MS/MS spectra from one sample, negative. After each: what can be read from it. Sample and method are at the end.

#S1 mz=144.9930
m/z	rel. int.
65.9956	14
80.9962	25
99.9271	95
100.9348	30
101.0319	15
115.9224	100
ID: Likely inorganic or metal-containing ion. Confidence 0.80. The spectrum may be mixed. Observed at 1834 s. Collision energy 53.

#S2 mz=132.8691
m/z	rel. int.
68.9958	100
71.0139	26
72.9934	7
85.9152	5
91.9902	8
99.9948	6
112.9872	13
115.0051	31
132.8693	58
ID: Formula: undetermined. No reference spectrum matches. The spectrum may be mixed. Observed at 1853 s. Collision energy 53.

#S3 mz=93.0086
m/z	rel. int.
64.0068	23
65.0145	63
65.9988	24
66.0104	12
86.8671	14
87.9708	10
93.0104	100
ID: Losses from the precursor: HCN to 65.9988, CO to 65.0145. Formula: undetermined. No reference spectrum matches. The spectrum may be mixed. Observed at 1840 s. Collision energy 53.

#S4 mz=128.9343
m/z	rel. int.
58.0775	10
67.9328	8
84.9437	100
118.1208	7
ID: Likely inorganic or metal-containing ion. Confidence 0.65. Observed at 1866 s. Collision energy 53.

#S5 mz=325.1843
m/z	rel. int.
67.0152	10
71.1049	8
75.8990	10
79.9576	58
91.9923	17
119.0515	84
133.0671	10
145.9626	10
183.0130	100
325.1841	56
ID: Likely formula C18H30O3S ([M-H]-, ion C18H29O3S-). Class: Benzene and substituted derivatives. This scan alone may not settle the call. Confidence 0.71. Observed at 1847 s. Collision energy 53.
Candidates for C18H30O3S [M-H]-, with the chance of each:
  2-dodecylbenzenesulfonic acid, CCCCCCCCCCCCc1ccccc1S(=O)(=O)O: 0.26
  4-dodecan-3-ylbenzenesulfonic acid, CCCCCCCCCC(CC)c1ccc(S(=O)(=O)O)cc1: 0.06
  Dodecylbenzenesulfonic acid, CCCCCCCCCCCCc1ccc(S(=O)(=O)O)cc1: 0.03
  other: 0.65
Annotated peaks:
  325.1841 C18H29O3S- precursor
  183.0130 C8H7O3S-

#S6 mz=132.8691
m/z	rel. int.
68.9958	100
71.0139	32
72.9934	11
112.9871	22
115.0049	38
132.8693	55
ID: Formula: undetermined. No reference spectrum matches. The spectrum may be mixed. Observed at 1830 s. Collision energy 53.

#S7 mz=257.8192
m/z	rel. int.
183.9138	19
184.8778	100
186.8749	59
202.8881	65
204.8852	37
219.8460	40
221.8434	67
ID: Likely inorganic or metal-containing ion. Confidence 0.80. Observed at 1843 s. Collision energy 53.

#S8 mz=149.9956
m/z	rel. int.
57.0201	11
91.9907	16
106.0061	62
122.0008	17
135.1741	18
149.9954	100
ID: Losses from the precursor: CO to 122.0008, CO2 to 106.0061. Formula: undetermined. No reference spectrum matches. Observed at 1840 s. Collision energy 53.

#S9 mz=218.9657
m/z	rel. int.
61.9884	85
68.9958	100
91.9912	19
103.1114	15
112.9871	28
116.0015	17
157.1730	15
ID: Best ion formula, uncertain: C3H2ClF6O2-. This scan alone may not settle the call. Some main peaks are unassigned, so the spectrum may be mixed. Observed at 1856 s. Collision energy 53.

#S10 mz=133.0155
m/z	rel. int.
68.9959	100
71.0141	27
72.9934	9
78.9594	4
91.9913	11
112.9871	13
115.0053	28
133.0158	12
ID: Best ion formula, uncertain: C5HN4O-. This scan alone may not settle the call. Some main peaks are unassigned, so the spectrum may be mixed. The spectrum may be mixed. Observed at 1850 s. Collision energy 53.

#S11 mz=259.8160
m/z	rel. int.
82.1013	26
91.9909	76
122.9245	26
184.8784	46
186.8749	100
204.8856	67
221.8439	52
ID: Likely inorganic or metal-containing ion. Confidence 0.80. Observed at 1841 s. Collision energy 53.

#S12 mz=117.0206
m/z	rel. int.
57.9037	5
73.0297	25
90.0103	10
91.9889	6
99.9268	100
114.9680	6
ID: Fragments with one fitting formula: 73.0297 C3H5O2-. Formula: undetermined. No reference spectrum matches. The spectrum may be mixed. Observed at 1866 s. Collision energy 53.

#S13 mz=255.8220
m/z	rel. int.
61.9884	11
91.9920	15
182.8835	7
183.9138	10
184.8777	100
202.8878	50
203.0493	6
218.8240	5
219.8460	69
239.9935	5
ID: Likely inorganic or metal-containing ion. Confidence 0.80. Observed at 1827 s. Collision energy 53.

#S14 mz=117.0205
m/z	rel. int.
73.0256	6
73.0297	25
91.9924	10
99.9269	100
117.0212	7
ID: Likely inorganic or metal-containing ion. This scan alone may not settle the call. Confidence 0.78. The spectrum may be mixed. Observed at 1840 s. Collision energy 53.

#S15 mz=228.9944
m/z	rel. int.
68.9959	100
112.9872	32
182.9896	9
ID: Best ion formula, uncertain: C4H3F6O4-. Confidence 0.84. Observed at 1849 s. Collision energy 53.
Annotated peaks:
  182.9896 C3HF6O2-
  68.9959 CF3-

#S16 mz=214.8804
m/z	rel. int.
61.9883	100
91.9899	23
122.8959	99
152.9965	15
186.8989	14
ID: Likely inorganic or metal-containing ion. This scan alone may not settle the call. Confidence 0.73. Observed at 1859 s. Collision energy 53.

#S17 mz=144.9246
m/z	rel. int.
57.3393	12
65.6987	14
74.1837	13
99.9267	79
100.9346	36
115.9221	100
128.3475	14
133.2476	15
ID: Likely inorganic or metal-containing ion. Confidence 0.80. The spectrum may be mixed. Observed at 1834 s. Collision energy 53.

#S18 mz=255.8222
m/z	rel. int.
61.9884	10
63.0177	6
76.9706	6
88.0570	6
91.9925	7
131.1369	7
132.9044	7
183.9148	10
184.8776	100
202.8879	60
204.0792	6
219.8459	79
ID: Likely inorganic or metal-containing ion. Confidence 0.80. Observed at 1853 s. Collision energy 53.

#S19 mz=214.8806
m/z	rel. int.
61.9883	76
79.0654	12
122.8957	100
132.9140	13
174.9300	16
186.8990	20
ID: Likely inorganic or metal-containing ion. Confidence 0.80. Observed at 1834 s. Collision energy 53.

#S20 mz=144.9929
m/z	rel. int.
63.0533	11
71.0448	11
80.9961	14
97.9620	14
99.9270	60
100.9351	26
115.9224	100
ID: Likely inorganic or metal-containing ion. Confidence 0.80. The spectrum may be mixed. Observed at 1863 s. Collision energy 53.

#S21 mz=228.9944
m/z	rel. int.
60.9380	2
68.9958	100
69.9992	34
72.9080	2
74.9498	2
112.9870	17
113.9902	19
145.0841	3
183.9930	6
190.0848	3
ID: Best ion formula, uncertain: C4H3F6O4-. This scan alone may not settle the call. Confidence 0.81. Observed at 1846 s. Collision energy 53.
Annotated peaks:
  68.9958 CF3-

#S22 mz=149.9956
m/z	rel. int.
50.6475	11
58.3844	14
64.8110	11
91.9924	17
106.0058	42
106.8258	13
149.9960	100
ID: Best ion formula, uncertain: C3H5NO4P-. Observed at 1862 s. Collision energy 53.

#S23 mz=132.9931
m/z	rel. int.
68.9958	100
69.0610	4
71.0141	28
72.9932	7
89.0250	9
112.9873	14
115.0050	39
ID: Fragments with one fitting formula: 71.0141 C3H3O2-. Formula: undetermined. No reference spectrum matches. The spectrum may be mixed. Observed at 1843 s. Collision energy 53.

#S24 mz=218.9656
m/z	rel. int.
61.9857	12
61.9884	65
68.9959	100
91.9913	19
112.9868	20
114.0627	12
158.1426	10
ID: Best ion formula, uncertain: C3H2ClF6O2-. This scan alone may not settle the call. Observed at 1830 s. Collision energy 53.

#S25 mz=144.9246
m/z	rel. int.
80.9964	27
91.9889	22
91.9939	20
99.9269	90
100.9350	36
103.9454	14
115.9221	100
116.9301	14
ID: Likely inorganic or metal-containing ion. Confidence 0.80. The spectrum may be mixed. Observed at 1860 s. Collision energy 53.

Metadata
Mass spectrometer: Thermo Q Exactive Orbitrap
Sample: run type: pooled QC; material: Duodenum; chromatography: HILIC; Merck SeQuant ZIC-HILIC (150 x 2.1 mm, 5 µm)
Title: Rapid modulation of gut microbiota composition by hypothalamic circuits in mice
